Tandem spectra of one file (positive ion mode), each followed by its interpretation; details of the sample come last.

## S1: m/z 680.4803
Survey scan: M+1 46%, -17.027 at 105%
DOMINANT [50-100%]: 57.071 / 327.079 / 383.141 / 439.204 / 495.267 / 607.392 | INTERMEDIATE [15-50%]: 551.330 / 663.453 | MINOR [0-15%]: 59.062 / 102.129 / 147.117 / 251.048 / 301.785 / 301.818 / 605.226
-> Peaks explained: 251.048 C12H12O4P+, 147.117 C11H15+, 57.071 C4H9+. Best ion formula, uncertain: C42H67NO4P+. Elutes at 375 s. Energy setting: 40.

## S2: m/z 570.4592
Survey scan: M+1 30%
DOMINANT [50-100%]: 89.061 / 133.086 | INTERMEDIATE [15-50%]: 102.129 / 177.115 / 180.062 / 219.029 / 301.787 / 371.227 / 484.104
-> Best ion formula, uncertain: C29H64NO9+. A better scan would help confirm this. Elutes at 375 s. Energy setting: 40.

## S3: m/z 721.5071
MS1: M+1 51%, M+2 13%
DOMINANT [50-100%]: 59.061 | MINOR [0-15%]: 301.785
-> Best ion formula, uncertain: C44H70N2O4P+. Another ion of the same compound would help confirm this. Elutes at 376 s. Energy setting: 40.

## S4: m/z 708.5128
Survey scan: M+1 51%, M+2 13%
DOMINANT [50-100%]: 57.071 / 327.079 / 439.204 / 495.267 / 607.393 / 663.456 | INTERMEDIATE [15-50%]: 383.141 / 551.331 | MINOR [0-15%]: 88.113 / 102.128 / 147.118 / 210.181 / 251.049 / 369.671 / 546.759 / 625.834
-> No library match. Formula: undetermined. Small ions: 147.118 C11H15+, 102.128 C6H16N+, 88.113 C5H14N+. Elutes at 376 s. Energy setting: 40.

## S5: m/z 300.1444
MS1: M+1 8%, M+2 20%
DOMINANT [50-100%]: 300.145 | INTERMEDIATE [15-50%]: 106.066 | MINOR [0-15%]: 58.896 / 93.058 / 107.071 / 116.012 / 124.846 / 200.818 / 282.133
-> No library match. Formula candidates: C14H22NO6+ 0.88. If right, neutral C14H21NO6, [M+H]+. Small ions: 106.066 C7H8N+. Elutes at 376 s. Energy setting: 40.

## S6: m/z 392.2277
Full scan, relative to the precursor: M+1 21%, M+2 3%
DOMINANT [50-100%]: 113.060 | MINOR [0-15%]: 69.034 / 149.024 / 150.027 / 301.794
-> [M+NH4]+ of C18H30O8; best candidate, uncertain: C=C(C)C(=O)OCCOCCOCCOCCOCCOC(=O)C(=C)C. Elutes at 376 s. Energy setting: 40.
Chance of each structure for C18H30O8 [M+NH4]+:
C=C(C)C(=O)OCCOCCOCCOCCOCCOC(=O)C(=C)C: 68%
other: 32%

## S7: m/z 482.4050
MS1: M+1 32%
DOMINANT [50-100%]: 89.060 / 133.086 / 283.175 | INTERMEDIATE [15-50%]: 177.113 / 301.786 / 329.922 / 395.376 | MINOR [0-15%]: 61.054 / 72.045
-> Likely formula C25H52O7 ([M+NH4]+, ion C25H56NO7+). Elutes at 376 s. Energy setting: 40.

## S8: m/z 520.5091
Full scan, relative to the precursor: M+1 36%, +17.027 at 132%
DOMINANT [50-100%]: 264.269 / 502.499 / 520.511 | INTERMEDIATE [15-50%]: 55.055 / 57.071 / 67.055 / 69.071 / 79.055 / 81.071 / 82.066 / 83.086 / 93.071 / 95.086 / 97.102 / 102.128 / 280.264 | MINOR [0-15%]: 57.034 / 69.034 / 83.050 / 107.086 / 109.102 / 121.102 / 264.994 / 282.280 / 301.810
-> Main product ions: 102.128 C6H16N+, 79.055 C6H7+, 69.071 C5H9+, 67.055 C5H7+, 57.071 C4H9+, 55.055 C4H7+. Ion formula C34H66NO2+; adduct and structure open. Elutes at 377 s. Energy setting: 40.

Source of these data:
MS platform: Thermo Q Exactive HF hybrid Orbitrap
Study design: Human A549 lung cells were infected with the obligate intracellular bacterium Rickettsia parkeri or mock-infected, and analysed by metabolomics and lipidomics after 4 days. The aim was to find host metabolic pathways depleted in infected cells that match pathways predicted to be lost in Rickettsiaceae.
Run type: blank
Dataset: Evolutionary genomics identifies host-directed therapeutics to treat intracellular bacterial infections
